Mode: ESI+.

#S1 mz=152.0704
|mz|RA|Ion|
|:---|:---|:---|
|152.0700|999|precursor|
|110.0598|600|C6H8NO+|
|107.9598|105||
|59.0732|68||
|128.0457|58||
|124.0754|57|C7H10NO+|
|135.0299|54||
|134.0600|49|C8H8NO+|
|110.0347|47||
|92.0804|46||
|58.0653|41||
|92.9000|38||
|107.0492|37|C7H7O+|
|108.0447|35|C6H6NO+|
|73.0375|30||
|61.0299|23||
-> Tentatively Acetaminophen, CC(=O)Nc1ccc(O)cc1 (C8H9NO2, [M+H]+). Observed at 7.0 min.
Structure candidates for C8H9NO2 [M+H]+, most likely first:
- Acetaminophen, CC(=O)Nc1ccc(O)cc1 (0.70)
- not listed (0.30)

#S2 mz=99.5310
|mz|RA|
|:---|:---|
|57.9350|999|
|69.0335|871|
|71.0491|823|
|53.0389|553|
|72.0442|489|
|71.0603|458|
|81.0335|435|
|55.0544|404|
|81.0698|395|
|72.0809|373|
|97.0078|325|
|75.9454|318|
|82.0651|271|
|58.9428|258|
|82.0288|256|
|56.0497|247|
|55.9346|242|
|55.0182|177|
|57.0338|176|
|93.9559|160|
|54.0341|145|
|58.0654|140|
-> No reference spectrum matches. Formula: undetermined. Observed at 6.9 min.

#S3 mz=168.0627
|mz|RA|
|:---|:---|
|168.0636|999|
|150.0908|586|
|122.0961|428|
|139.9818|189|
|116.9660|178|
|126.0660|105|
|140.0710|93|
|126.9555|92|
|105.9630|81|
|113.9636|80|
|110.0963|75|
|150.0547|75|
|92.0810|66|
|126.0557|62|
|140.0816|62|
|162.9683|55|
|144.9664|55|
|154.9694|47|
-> Composition C6H11NNaO3+; not identified further. Another ion of the same compound would help confirm this. Observed at 7.1 min.

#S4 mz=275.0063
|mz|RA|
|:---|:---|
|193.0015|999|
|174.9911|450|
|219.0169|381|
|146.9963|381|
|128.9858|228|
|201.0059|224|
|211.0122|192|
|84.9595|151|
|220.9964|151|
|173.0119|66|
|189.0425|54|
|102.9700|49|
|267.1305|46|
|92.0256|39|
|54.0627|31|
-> Reads as metal adduct ion. Observed at 6.9 min.

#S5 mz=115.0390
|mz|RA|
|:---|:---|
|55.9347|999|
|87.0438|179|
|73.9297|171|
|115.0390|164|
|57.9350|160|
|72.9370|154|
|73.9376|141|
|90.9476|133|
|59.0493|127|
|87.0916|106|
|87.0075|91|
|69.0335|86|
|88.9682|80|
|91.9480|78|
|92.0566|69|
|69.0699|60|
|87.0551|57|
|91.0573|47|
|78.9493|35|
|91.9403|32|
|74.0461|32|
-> C5H7O3+; most likely C5H6O3 as [M+H]+. No structure assigned. Much of the strong signal is not assigned to this ion. Observed at 6.8 min.

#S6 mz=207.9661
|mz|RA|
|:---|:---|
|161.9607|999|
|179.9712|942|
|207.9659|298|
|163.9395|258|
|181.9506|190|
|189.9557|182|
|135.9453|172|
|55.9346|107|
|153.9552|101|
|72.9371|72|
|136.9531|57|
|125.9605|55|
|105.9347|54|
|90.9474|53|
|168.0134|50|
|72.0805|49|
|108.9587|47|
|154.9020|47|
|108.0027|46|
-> Reads as inorganic or metal-containing ion. Observed at 7.0 min.

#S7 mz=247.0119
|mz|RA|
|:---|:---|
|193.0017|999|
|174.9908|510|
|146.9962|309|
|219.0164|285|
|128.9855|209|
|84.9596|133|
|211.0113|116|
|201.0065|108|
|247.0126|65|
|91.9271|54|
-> Reads as metal adduct ion. Observed at 7.0 min.

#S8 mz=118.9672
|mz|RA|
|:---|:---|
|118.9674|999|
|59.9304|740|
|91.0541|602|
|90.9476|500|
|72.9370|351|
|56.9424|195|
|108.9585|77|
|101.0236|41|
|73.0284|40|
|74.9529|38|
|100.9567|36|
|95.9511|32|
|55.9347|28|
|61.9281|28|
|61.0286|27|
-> Reads as inorganic or metal-containing ion. Observed at 6.9 min.

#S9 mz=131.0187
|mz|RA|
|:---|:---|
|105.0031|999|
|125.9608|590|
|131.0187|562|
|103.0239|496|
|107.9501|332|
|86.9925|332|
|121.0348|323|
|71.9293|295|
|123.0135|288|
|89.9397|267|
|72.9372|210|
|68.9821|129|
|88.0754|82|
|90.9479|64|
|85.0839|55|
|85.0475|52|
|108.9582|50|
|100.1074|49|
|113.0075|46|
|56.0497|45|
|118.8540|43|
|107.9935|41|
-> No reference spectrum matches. Formula: undetermined. Mass differences fit CO to 103.0239. Observed at 6.9 min.

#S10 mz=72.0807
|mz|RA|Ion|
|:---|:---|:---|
|72.0807|999|precursor|
|55.0545|663|C4H7+|
|57.0575|248||
|56.0497|25||
|53.0388|22||
-> C4H10N+; most likely C4H9N as [M+H]+. No structure assigned. Observed at 6.8 min.
Structure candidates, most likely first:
- Pyrrolidine, C1CCNC1 as [M+H]+ (0.38)
- 1-amino-2-methylpropan-2-ol, CC(C)(O)CN as [M+H-H2O]+ (0.05)
- not listed (0.57)

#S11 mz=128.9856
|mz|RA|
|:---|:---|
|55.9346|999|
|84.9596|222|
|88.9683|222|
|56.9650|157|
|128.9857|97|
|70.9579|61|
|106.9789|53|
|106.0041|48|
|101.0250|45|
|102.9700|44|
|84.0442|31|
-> Reads as inorganic or metal-containing ion. Observed at 6.8 min.

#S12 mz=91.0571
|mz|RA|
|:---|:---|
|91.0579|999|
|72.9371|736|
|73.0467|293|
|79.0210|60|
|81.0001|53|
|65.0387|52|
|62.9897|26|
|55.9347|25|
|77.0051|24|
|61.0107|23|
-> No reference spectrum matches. Formula: undetermined. Mass differences fit H2O to 73.0467. Observed at 6.8 min.

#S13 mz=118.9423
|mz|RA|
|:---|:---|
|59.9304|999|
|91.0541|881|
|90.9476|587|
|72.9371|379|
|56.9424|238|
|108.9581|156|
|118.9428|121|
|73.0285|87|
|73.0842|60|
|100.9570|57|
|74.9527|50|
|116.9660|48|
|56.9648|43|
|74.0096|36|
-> Reads as inorganic or metal-containing ion. Observed at 6.9 min.

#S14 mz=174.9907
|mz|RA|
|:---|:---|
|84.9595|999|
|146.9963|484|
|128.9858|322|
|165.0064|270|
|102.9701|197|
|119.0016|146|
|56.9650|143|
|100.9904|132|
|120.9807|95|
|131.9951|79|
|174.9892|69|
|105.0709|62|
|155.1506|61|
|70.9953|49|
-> Reads as calcium adduct ion (CaC4H7O5+). Observed at 7.0 min.

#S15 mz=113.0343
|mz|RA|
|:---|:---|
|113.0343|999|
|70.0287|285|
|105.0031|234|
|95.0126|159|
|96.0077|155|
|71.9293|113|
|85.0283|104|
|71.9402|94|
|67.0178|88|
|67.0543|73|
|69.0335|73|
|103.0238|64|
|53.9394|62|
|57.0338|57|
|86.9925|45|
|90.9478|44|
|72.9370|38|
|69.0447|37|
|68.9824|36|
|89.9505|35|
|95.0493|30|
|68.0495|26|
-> [M+H]+ of C4H4N2O2, probably Uracil, O=c1cc[nH]c(=O)[nH]1. Observed at 6.9 min.

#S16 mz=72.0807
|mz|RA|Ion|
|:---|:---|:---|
|72.0807|999|precursor|
|55.0545|728|C4H7+|
|57.0576|252||
|56.0497|31|C3H6N+|
|53.0388|29||
-> C4H10N+; most likely C4H9N as [M+H]+. No structure assigned. Observed at 6.9 min.
Structure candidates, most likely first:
- Pyrrolidine, C1CCNC1 as [M+H]+ (0.38)
- 1-amino-2-methylpropan-2-ol, CC(C)(O)CN as [M+H-H2O]+ (0.05)
- not listed (0.57)

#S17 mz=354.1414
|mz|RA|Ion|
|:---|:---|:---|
|257.0891|999|C12H14N2NaO3+|
|224.0677|864|C12H11NNaO2+|
|184.0730|126|C10H11NNaO+|
|104.1068|111|C5H14NO+|
|354.1411|36|precursor|
-> Best ion formula, uncertain: C17H21N3NaO4+. Another ion of the same compound would help confirm this. Observed at 7.1 min.

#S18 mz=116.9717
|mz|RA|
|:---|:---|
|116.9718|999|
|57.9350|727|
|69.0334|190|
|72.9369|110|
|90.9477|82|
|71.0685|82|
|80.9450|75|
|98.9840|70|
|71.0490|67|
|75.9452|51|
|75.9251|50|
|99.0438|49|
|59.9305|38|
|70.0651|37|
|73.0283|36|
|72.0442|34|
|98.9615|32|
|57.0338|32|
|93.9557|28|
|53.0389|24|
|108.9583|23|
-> Reads as inorganic or metal-containing ion. Observed at 7.0 min.

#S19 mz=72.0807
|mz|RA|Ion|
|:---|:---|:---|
|72.0807|999|precursor|
|55.0545|930|C4H7+|
|57.0575|300||
|56.0497|51|C3H6N+|
|53.0390|44||
-> Composition C4H10N+; not identified further. Observed at 7.1 min.

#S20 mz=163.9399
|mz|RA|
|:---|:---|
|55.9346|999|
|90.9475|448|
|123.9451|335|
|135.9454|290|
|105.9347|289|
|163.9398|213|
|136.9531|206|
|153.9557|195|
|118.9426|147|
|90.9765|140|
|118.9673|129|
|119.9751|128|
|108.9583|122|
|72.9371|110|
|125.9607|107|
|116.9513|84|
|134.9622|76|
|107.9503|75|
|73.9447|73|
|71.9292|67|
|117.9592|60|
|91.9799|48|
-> Reads as inorganic or metal-containing ion. Observed at 6.9 min.

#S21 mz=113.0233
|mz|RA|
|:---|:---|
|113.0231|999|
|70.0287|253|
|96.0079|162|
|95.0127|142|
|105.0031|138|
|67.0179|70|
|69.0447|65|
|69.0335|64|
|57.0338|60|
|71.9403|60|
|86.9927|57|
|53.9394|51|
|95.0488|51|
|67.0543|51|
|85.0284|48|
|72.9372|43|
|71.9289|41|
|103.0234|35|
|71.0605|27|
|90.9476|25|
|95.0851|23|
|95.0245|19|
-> C5H5O3+; most likely C5H4O3 as [M+H]+. No structure assigned. Observed at 7.0 min.

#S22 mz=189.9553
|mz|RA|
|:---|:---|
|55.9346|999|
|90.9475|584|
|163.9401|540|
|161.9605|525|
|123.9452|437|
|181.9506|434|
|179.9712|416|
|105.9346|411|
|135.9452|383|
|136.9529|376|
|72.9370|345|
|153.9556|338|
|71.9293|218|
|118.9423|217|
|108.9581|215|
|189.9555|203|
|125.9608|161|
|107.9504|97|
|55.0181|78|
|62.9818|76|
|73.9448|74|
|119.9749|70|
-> Reads as inorganic or metal-containing ion. Observed at 7.1 min.

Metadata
Source: Homo sapiens
Material: serum
Method: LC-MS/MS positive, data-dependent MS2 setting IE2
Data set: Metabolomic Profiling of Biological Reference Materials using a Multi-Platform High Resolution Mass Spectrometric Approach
Tags: Metabolomics, Biofluid
